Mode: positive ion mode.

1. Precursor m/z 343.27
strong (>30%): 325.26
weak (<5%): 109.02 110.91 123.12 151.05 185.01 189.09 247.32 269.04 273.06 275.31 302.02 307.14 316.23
Best ion formula, uncertain: C20H39O2S+. This spectrum alone may not be enough to confirm it. Retention 5790 s. Collision energy 35.

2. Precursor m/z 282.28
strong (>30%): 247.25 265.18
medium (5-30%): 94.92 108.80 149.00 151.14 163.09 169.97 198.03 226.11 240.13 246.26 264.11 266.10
Best ion formula, uncertain: C18H36NO+. This spectrum alone may not be enough to confirm it. Retention 5802 s. Collision energy 35.

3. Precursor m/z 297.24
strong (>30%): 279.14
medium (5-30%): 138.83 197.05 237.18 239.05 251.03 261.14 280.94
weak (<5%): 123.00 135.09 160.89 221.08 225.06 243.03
Best ion formula, uncertain: C18H33O3+. This spectrum alone may not be enough to confirm it. Retention 5803 s. Collision energy 35.

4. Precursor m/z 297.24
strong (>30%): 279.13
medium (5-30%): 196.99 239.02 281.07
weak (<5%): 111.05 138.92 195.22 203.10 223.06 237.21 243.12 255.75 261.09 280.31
Best ion formula, uncertain: C18H33O3+. This spectrum alone may not be enough to confirm it. Retention 5807 s. Collision energy 35.

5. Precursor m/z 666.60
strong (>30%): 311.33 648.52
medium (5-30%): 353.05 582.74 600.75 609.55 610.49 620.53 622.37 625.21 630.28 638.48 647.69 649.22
Best ion formula, uncertain: C41H80NO5+. This spectrum alone may not be enough to confirm it. Retention 5811 s. Collision energy 35.

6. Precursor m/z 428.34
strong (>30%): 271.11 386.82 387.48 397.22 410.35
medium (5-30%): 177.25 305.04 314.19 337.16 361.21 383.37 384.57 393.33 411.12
Best ion formula, uncertain: C24H46NO5+. This spectrum alone may not be enough to confirm it. Retention 5811 s. Collision energy 35.

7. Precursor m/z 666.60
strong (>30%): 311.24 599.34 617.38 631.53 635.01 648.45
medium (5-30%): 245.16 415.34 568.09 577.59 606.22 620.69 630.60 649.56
Best ion formula, uncertain: C41H80NO5+. This spectrum alone may not be enough to confirm it. Retention 5813 s. Collision energy 35.

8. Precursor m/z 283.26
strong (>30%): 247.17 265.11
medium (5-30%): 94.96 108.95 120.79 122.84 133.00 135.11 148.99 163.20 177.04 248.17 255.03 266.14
Best ion formula, uncertain: C18H35O2+. This spectrum alone may not be enough to confirm it. Retention 5818 s. Collision energy 35.

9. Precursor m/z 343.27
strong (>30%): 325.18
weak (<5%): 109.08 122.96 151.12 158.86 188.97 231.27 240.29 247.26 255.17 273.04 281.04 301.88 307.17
Best ion formula, uncertain: C20H39O2S+. This spectrum alone may not be enough to confirm it. Retention 5821 s. Collision energy 35.

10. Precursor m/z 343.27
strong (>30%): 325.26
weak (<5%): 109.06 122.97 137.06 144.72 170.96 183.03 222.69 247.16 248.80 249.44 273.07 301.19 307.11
Best ion formula, uncertain: C20H39O2S+. This spectrum alone may not be enough to confirm it. (p = 0.62). Retention 5829 s. Collision energy 35.

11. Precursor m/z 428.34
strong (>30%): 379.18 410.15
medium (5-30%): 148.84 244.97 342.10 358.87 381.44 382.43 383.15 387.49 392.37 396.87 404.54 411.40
Best ion formula, uncertain: C24H46NO5+. This spectrum alone may not be enough to confirm it. Retention 5833 s. Collision energy 35.

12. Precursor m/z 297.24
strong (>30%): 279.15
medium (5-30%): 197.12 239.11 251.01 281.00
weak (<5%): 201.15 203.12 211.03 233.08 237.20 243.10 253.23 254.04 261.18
Best ion formula, uncertain: C18H33O3+. This spectrum alone may not be enough to confirm it. Retention 5836 s. Collision energy 35.

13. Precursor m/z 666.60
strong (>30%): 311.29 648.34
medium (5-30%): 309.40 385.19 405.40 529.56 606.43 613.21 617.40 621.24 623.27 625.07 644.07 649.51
Best ion formula, uncertain: C41H80NO5+. This spectrum alone may not be enough to confirm it. Retention 5837 s. Collision energy 35.

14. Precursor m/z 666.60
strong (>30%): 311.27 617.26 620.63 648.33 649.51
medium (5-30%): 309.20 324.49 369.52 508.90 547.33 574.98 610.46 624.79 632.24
Best ion formula, uncertain: C41H80NO5+. This spectrum alone may not be enough to confirm it. Retention 5839 s. Collision energy 35.

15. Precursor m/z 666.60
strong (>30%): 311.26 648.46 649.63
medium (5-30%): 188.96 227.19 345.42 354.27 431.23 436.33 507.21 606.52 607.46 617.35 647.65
Best ion formula, uncertain: C41H80NO5+. This spectrum alone may not be enough to confirm it. Retention 5842 s. Collision energy 35.

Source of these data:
Acquired on: LTQ-FT (Thermo Fisher Scientific)
Sample metadata: blank injection
Dataset: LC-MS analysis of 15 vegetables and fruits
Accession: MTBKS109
